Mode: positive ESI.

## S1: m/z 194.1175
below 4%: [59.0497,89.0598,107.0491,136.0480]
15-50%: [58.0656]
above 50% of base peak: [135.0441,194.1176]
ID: Ion C11H16NO2+, likely [M]+ of C11H16NO2; structure open. Estimated probability 0.88. RT 4.8 min.
Possible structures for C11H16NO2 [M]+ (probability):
  (4-carboxyphenyl)methyl-trimethylazanium, C[N+](C)(C)Cc1ccc(C(=O)O)cc1, p=57%
  (3-carboxyphenyl)methyl-trimethylazanium, C[N+](C)(C)Cc1cccc(C(=O)O)c1, p=6%
  something else, p=37%
Annotated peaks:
  194.1176 C11H16NO2+ precursor
  135.0441 C8H7O2+ (C3H9N lost)
  58.0656 C3H8N+

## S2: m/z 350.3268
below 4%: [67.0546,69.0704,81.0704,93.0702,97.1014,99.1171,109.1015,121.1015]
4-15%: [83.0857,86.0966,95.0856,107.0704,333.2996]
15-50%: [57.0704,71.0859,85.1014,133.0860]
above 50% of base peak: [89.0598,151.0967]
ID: [M+NH4]+ of C19H40O4; a weak lead is 2-[2-(2-tridecoxyethoxy)ethoxy]ethanol, CCCCCCCCCCCCCOCCOCCOCCO or something close to it. Estimated probability 0.58. RT 5.0 min.
Possible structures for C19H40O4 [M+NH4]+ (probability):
  2-[2-(2-tridecoxyethoxy)ethoxy]ethanol, CCCCCCCCCCCCCOCCOCCOCCO, p=58%
  2-[2-[2-(11-methyldodecoxy)ethoxy]ethoxy]ethanol, CC(C)CCCCCCCCCCOCCOCCOCCO, p=7%
  something else, p=35%
Annotated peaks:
  333.2996 C19H41O4+ (NH3 lost)
  151.0967 C6H15O4+
  107.0704 C4H11O3+
  95.0856 C7H11+
  85.1014 C6H13+
  83.0857 C6H11+
  71.0859 C5H11+
  57.0704 C4H9+

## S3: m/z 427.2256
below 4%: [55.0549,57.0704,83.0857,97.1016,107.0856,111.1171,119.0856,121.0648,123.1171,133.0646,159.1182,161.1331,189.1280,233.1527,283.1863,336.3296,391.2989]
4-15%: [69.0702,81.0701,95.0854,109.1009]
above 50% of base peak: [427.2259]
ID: Fragments with one fitting formula: 161.1331 C12H17+, 123.1171 C9H15+, 119.0856 C9H11+, 111.1171 C8H15+, 109.1009 C8H13+, 107.0856 C8H11+, 97.1016 C7H13+, 95.0854 C7H11+, 83.0857 C6H11+, 81.0701 C6H9+, 69.0702 C5H9+, 57.0704 C4H9+, 55.0549 C4H7+. Formula candidates: C29H31O3+ (score 0.46, explains 89%); C21H35N2O5S+ (score 0.19, explains 89%). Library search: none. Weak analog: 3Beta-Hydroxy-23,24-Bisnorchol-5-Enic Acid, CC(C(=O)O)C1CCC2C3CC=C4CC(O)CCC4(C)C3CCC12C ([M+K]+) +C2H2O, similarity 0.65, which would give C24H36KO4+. RT 5.1 min.

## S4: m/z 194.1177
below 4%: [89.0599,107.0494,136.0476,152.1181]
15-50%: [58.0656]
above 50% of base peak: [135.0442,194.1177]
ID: Ion C11H16NO2+, likely [M]+ of C11H16NO2; structure open. Estimated probability 0.88. RT 5.2 min.
Possible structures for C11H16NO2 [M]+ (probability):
  (4-carboxyphenyl)methyl-trimethylazanium, C[N+](C)(C)Cc1ccc(C(=O)O)cc1, p=57%
  (3-carboxyphenyl)methyl-trimethylazanium, C[N+](C)(C)Cc1cccc(C(=O)O)c1, p=6%
  something else, p=37%
Annotated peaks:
  194.1177 C11H16NO2+ precursor
  135.0442 C8H7O2+ (C3H9N lost)
  107.0494 C7H7O+ (C4H9NO lost)
  58.0656 C3H8N+

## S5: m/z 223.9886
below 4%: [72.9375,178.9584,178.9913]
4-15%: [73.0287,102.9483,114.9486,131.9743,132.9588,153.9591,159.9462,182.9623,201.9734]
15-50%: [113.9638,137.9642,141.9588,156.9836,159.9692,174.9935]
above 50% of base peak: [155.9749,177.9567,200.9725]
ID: Likely inorganic or metal-containing ion. Estimated probability 0.80. RT 5.2 min.

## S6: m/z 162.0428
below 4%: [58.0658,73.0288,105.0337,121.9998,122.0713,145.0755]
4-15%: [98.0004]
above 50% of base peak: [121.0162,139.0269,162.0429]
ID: Likely calcium adduct ion: CaC2H10N4O2+. Estimated probability 0.67. RT 5.2 min.

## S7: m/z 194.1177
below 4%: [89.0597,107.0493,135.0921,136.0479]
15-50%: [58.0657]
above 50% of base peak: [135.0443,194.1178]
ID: Ion C11H16NO2+, likely [M]+ of C11H16NO2; structure open. Estimated probability 0.88. RT 5.4 min.
Possible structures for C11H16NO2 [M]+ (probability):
  (4-carboxyphenyl)methyl-trimethylazanium, C[N+](C)(C)Cc1ccc(C(=O)O)cc1, p=57%
  (3-carboxyphenyl)methyl-trimethylazanium, C[N+](C)(C)Cc1cccc(C(=O)O)c1, p=6%
  something else, p=37%
Annotated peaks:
  194.1178 C11H16NO2+ precursor
  135.0443 C8H7O2+ (C3H9N lost)
  107.0493 C7H7O+ (C4H9NO lost)
  58.0657 C3H8N+

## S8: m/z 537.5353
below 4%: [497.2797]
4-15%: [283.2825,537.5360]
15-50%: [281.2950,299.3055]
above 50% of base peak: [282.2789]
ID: [M+H]+ of C34H68N2O2; a weak lead is N-[2-(hexadecanoylamino)ethyl]hexadecanamide, CCCCCCCCCCCCCCCC(=O)NCCNC(=O)CCCCCCCCCCCCCCC or something close to it. Class: Fatty Acyls. Estimated probability 0.68. RT 5.4 min.
Possible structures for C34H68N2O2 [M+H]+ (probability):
  N-[2-(hexadecanoylamino)ethyl]hexadecanamide, CCCCCCCCCCCCCCCC(=O)NCCNC(=O)CCCCCCCCCCCCCCC, p=68%
  something else, p=32%
Annotated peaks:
  537.5360 C34H69N2O2+ precursor
  299.3055 C18H39N2O+
  282.2789 C18H36NO+
  281.2950 C18H37N2+

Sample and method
Source given for the study: environmental samples
MS platform: Q Exactive
Preparation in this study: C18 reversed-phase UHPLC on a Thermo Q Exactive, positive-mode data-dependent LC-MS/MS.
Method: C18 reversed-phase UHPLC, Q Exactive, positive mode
Title: EMP 500 Metabolomics
